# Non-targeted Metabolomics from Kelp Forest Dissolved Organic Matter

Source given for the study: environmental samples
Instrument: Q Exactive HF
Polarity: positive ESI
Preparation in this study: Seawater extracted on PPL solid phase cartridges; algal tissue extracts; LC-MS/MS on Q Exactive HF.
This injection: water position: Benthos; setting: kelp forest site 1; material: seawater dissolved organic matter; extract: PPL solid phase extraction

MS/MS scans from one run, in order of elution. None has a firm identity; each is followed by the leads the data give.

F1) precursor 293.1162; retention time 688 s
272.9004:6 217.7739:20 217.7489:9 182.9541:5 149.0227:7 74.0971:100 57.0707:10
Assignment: Low-mass fragments fit 74.0971 C4H12N+. Candidate ion formulas, none certain: C14H18ClN4O+ (45% of fragment height).

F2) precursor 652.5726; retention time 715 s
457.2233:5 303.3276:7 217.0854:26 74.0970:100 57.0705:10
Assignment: Low-mass fragments fit 74.0970 C4H12N+, 57.0705 C4H9+.

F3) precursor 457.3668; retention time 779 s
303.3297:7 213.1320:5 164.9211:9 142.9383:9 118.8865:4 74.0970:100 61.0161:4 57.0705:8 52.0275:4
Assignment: Low-mass fragments fit 74.0970 C4H12N+, 57.0705 C4H9+.

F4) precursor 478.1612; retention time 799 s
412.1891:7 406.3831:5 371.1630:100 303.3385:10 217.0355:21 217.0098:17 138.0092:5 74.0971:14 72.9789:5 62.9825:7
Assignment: Candidate ion formulas, none certain: C25H24N3O7+ (50% of fragment height).

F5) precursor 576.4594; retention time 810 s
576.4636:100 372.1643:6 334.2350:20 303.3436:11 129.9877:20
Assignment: Ion formula C33H63NNaO5+; adduct and structure open. This ion alone may not settle the call.

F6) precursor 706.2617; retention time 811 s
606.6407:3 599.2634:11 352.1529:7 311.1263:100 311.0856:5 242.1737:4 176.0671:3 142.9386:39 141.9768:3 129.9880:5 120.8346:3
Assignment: No annotation.

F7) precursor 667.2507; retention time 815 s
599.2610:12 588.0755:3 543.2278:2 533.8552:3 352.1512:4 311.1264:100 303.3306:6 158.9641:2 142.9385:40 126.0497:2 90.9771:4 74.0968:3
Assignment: Unknown.
